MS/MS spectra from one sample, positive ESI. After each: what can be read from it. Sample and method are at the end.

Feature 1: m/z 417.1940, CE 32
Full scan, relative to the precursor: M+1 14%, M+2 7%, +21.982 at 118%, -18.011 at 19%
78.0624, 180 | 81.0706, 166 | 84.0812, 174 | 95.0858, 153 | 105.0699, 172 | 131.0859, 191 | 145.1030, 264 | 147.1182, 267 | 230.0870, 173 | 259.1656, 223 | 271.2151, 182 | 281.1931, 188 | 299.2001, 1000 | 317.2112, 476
By mass alone: 131.0859 C10H11+, 105.0699 C8H9+, 95.0858 C7H11+, 84.0812 C5H10N+. No confident formula. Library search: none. Elutes at 9.2 min.

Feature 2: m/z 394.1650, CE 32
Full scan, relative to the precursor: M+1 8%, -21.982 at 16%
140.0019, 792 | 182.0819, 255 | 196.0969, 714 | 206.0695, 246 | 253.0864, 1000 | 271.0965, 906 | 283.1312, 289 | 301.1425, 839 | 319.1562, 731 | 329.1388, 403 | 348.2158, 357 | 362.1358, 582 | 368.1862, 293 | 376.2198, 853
Likely calcium adduct ion: CaC14H31N4O4Cl+. Elutes at 9.2 min.

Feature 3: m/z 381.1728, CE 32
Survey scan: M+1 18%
91.0546, 216 (C7H7+) | 107.0851, 274 (C8H11+) | 119.0865, 172 (C9H11+) | 131.0863, 161 (C10H11+) | 145.1008, 248 (C11H13+) | 146.1534, 133 | 163.1103, 166 | 281.1887, 202 | 299.2015, 1000 (C20H27O2+ loss of H2O3S) | 302.7844, 158 | 323.1620, 171 | 349.1393, 302 | 363.1631, 137 (C20H27O4S+ loss of H2O) | 367.1483, 358
Best ion formula, uncertain: C20H29O5S+. Elutes at 9.2 min.
Possible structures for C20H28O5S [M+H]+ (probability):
C=C1C(=O)C23CCC1CC2C12CCCC(C)(COS(=O)OC1)C2CC3O, p=11%
other, p=89%

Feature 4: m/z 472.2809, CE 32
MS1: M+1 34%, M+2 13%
82.0528, 62 | 95.0606, 65 (C5H7N2+) | 107.0729, 65 | 108.0810, 76 (C7H10N+) | 110.0717, 82 (C5H8N3+) | 120.0810, 42 (C8H10N+) | 137.0466, 62 | 188.1189, 155 (C11H14N3+) | 200.1185, 247 (C12H14N3+) | 201.1263, 156 (C12H15N3+•) | 202.1331, 125 (C12H16N3+) | 328.2018, 235 (C19H26N3O2+) | 428.2904, 1000 (C25H38N3O3+ loss of CO2) | 472.2802, 577 (C26H38N3O5+ precursor)
Best ion formula, uncertain: C26H38N3O5+. This ion alone may not settle the call. Elutes at 9.2 min.

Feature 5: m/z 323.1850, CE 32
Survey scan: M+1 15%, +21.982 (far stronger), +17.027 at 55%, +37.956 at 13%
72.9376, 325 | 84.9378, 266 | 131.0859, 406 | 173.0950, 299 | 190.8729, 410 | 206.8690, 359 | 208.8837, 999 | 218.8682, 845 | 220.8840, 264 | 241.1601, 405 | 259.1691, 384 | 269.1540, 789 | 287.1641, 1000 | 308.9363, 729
Best ion formula, uncertain: C18H27O5+. This ion alone may not settle the call. Some main peaks are unassigned, so the spectrum may be mixed. Elutes at 9.2 min.

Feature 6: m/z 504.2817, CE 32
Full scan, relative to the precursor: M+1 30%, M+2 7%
152.0569, 1000 (C5H6N5O+) | 178.0737, 43 | 468.2594, 89 (C25H34N5O4+ loss of 2 H2O) | 486.2716, 328 (C25H36N5O5+ loss of H2O) | 504.2811, 165 (C25H38N5O6+ precursor)
Likely formula C25H37N5O6 ([M+H]+, ion C25H38N5O6+). Likely class: Fatty Acyls. Elutes at 9.2 min.
Possible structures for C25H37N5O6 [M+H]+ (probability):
O=C(CCCCCCC1C(=O)CC(O)C1C=CC(O)CCCCCO)Nc1nc2[nH]cnc2c(=O)[nH]1 (in silico), p=14%
other, p=86%

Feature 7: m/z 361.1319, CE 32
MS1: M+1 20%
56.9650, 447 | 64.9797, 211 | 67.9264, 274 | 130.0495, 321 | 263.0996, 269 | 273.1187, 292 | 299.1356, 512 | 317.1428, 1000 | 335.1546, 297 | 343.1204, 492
Neutral losses: H2O to 343.1204, CO2 to 317.1428. By mass alone: 130.0495 C5H8NO3+. No confident formula. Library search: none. Elutes at 9.2 min.

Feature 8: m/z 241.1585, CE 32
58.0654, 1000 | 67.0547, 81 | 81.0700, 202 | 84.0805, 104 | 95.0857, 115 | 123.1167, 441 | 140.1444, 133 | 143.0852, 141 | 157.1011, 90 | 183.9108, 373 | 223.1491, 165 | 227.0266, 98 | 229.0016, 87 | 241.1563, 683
By mass alone: 157.1011 C12H13+, 143.0852 C11H11+, 123.1167 C9H15+, 95.0857 C7H11+, 81.0700 C6H9+, 67.0547 C5H7+. No confident formula. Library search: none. The spectrum may be mixed. Elutes at 9.2 min.

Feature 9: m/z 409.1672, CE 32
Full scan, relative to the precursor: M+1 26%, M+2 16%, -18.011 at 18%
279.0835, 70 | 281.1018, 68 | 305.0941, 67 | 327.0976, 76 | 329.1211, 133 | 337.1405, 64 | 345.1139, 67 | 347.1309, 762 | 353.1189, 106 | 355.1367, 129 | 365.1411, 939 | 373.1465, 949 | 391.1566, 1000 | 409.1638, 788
Neutral losses: H2O to 391.1566, 2 H2O to 373.1465, 3 H2O to 355.1367. Tentative formulas, best first: C19H23F2N4O4+, score 0.41. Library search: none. Elutes at 9.2 min.

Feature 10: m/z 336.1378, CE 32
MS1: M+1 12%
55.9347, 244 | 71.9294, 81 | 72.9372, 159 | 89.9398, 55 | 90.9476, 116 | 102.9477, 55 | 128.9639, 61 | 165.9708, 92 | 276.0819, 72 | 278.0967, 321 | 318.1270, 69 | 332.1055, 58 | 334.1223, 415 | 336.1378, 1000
Likely iron adduct ion: FeC17H28O3+. Elutes at 9.2 min.

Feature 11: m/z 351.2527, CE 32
81.0700, 176 (C6H9+) | 93.0699, 168 (C7H9+) | 95.0856, 183 (C7H11+) | 105.0696, 171 (C8H9+) | 131.0856, 219 (C10H11+) | 145.1016, 274 (C11H13+) | 157.1015, 181 (C12H13+) | 159.1167, 239 (C12H15+) | 171.1164, 200 (C13H15+) | 297.1849, 381 | 301.2162, 538 (C20H29O2+ loss of CH6O2) | 315.1942, 586 | 319.2269, 535 (C20H31O3+ loss of CH4O) | 333.2058, 1000
Best ion formula, uncertain: C21H35O4+. The spectrum may be mixed. Elutes at 9.2 min.

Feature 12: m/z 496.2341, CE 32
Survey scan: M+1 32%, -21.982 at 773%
120.0807, 98 (C8H10N+) | 216.1383, 170 (C14H18NO+) | 262.1438, 107 (C15H20NO3+) | 284.1216, 73 | 331.1880, 1000 (C18H28NaO4+) | 339.1915, 99 | 357.2034, 230 (C20H30NaO4+) | 391.1911, 178 (C20H32NaO4S+) | 417.2079, 209 (C22H34NaO4S+ loss of CH5NO3) | 433.2000, 78 | 434.2421, 104 | 435.2160, 224 | 451.2154, 234 | 478.2231, 665 (C23H37NNaO6S+ loss of H2O)
Likely formula C23H39NO7S ([M+Na]+, ion C23H39NNaO7S+). This ion alone may not settle the call. Elutes at 9.2 min.

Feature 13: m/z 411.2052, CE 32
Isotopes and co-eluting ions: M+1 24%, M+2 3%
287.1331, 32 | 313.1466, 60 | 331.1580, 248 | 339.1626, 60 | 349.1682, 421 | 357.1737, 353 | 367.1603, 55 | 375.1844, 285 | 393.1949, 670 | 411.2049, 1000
Neutral losses: H2O to 393.1949, 2 H2O to 375.1844, 3 H2O to 357.1737. No confident formula. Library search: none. Elutes at 9.3 min.

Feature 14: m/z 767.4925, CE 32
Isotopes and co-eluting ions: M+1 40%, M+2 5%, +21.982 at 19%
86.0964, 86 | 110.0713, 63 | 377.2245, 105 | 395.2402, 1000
By mass alone: 110.0713 C5H8N3+, 86.0964 C5H12N+. No confident formula. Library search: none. Elutes at 9.3 min.

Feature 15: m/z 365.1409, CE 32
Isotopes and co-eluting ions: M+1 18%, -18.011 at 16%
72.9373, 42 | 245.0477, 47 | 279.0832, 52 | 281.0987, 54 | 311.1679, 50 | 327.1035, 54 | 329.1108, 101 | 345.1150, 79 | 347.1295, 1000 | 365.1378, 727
Likely iron adduct ion: FeC18H29O4+. Elutes at 9.3 min.

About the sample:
Acquired on: Thermo Q Exactive HF-X Orbitrap
Preparation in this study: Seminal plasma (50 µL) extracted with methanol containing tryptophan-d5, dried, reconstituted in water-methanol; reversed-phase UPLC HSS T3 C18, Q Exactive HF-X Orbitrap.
Run type: pooled QC
Sample: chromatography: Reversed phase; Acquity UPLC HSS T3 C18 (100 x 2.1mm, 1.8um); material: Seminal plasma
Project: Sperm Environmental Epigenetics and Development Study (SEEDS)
